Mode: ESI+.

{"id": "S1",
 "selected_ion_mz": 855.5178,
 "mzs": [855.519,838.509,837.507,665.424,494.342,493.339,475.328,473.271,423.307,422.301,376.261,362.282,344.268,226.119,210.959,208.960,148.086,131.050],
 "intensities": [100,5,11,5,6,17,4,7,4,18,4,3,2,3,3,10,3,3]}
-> Mass differences fit H2O to 837.507. Eluted at 639 s.

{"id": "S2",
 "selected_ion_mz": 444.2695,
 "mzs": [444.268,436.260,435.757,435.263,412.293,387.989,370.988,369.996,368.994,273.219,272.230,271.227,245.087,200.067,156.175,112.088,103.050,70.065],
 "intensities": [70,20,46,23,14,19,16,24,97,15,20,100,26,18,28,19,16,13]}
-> Low-mass fragments fit 156.175 C10H22N+, 103.050 C3H7N2O2+, 70.065 C4H8N+. Eluted at 622 s.

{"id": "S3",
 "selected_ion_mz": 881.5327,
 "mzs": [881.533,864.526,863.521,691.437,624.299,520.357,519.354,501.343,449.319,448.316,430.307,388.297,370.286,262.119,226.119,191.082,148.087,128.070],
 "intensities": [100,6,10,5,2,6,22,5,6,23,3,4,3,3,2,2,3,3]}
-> Mass differences fit H2O to 863.521. Low-mass fragments fit 148.087 C8H10N3+. Eluted at 650 s.

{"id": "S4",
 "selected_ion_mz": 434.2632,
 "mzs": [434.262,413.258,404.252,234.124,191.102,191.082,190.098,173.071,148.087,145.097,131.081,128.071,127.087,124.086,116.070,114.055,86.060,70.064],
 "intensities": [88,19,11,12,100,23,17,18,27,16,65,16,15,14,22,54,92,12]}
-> Mass differences fit CH2O to 404.252. Low-mass fragments fit 145.097 C6H13N2O2+, 131.081 C5H11N2O2+, 128.071 C6H10NO2+, 127.087 C6H11N2O+, 124.086 C6H10N3+, 116.070 C5H10NO2+, 114.055 C5H8NO2+, 86.060 C4H8NO+, 70.064 C4H8N+. Eluted at 636 s.

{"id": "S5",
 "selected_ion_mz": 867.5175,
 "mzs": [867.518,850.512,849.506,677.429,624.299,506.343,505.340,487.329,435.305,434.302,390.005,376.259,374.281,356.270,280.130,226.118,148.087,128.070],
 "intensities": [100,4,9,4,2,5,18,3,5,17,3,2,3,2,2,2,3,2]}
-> Mass differences fit H2O to 849.506. Eluted at 636 s.

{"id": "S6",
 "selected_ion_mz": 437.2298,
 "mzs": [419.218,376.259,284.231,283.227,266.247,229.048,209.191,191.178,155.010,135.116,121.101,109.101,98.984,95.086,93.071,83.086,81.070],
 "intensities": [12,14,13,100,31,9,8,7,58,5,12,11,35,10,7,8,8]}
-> Best ion formula, uncertain: C20H38O8P+. Eluted at 624 s.
Peak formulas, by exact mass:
81.070 C6H9+
83.086 C6H11+
93.071 C7H9+
95.086 C7H11+
98.984 H4O4P+
109.101 C8H13+
121.101 C9H13+
135.116 C10H15+
155.010 C3H8O5P+
209.191 C14H25O+
283.227 C17H31O3+
419.218 C20H36O7P+ (H2O lost)

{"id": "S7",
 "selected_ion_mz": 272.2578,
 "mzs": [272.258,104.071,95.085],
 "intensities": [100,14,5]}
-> Best ion formula, uncertain: C16H34NO2+. This scan alone may not settle the call. Eluted at 663 s.
Peak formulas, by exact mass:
95.085 C7H11+
104.071 C4H10NO2+
272.258 C16H34NO2+ (precursor)

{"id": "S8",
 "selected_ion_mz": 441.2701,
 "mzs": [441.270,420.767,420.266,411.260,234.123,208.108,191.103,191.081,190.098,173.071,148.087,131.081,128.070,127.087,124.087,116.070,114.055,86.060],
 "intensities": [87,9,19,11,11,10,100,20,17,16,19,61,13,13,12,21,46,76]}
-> Mass differences fit CH2O to 411.260. Low-mass fragments fit 148.087 C8H10N3+, 131.081 C5H11N2O2+, 128.070 C6H10NO2+, 127.087 C6H11N2O+, 116.070 C5H10NO2+, 114.055 C5H8NO2+, 86.060 C4H8NO+. Ranked ion formulas (unconfirmed): C21H37N4O6+, score 0.09. Eluted at 649 s.

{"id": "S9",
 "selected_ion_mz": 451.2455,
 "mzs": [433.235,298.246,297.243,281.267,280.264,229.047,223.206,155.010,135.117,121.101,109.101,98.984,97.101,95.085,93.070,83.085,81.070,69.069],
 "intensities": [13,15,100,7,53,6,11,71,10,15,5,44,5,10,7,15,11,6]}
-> Likely the lipid LPG 15:1 (C21H41O9P, [M+H-H2O]+). Eluted at 629 s.
Peak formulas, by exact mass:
69.069 C5H9+
81.070 C6H9+
83.085 C6H11+
93.070 C7H9+
95.085 C7H11+
97.101 C7H13+
98.984 H4O4P+
109.101 C8H13+
121.101 C9H13+
135.117 C10H15+
155.010 C3H8O5P+
223.206 C15H27O+
229.047 C6H14O7P+
297.243 C18H33O3+
433.235 C21H38O7P+ (H2O lost)

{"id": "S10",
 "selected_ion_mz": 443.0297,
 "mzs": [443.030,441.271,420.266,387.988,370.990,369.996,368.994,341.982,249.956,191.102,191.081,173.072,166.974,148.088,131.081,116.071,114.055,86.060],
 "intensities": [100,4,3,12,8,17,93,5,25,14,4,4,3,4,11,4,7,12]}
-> Low-mass fragments fit 131.081 C5H11N2O2+, 114.055 C5H8NO2+, 86.060 C4H8NO+. Eluted at 655 s.

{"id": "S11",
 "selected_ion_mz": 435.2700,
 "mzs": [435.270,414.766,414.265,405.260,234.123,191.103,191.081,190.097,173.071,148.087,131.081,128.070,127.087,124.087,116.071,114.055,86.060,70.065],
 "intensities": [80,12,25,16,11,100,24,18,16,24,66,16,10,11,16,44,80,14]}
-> Mass differences fit CH2O to 405.260. Low-mass fragments fit 131.081 C5H11N2O2+, 128.070 C6H10NO2+, 127.087 C6H11N2O+, 124.087 C6H10N3+, 116.071 C5H10NO2+, 114.055 C5H8NO2+, 86.060 C4H8NO+, 70.065 C4H8N+. Eluted at 650 s.

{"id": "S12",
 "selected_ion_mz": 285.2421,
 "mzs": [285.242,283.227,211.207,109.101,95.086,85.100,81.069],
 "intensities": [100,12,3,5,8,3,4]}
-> The ion is C17H33O3+. Eluted at 631 s.
Peak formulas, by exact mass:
81.069 C6H9+
85.100 C6H13+
95.086 C7H11+
109.101 C8H13+
285.242 C17H33O3+ (precursor)

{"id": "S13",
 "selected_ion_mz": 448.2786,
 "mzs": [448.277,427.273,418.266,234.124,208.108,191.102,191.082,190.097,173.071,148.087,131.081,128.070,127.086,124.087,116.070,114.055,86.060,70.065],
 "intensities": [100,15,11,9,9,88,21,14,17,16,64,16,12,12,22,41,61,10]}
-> Low-mass fragments fit 148.087 C8H10N3+, 131.081 C5H11N2O2+, 124.087 C6H10N3+, 116.070 C5H10NO2+, 114.055 C5H8NO2+, 86.060 C4H8NO+, 70.065 C4H8N+. Ranked ion formulas (unconfirmed): C22H39N3NaO5+, score 0.09. Eluted at 679 s.

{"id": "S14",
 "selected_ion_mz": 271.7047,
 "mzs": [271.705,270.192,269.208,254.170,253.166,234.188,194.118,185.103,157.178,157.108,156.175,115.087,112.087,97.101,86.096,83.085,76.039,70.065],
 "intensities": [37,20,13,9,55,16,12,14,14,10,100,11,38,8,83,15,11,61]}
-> Low-mass fragments fit 70.065 C4H8N+. Eluted at 622 s.

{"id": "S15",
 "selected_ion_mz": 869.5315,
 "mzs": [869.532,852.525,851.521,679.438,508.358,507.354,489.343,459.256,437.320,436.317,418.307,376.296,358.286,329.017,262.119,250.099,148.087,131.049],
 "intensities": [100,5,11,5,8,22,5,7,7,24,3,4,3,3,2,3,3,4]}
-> Mass differences fit H2O to 851.521. Eluted at 654 s.

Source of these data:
Organism: Pseudoalteromonas
Instrument: impact II
Study design: Reference dataset of bacterial culture extracts contributed to the microbeMASST library. It includes Burkholderia thailandensis isolates grown in culture and Vibrio coralliilyticus and Pseudoalteromonas strains isolated from coral. Culture medium blanks are included.
Preparation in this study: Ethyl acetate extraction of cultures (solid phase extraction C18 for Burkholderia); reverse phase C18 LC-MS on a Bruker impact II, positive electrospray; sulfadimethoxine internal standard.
Run details: extract: dried (lyophilized) material; material: bacterial culture from coral isolate
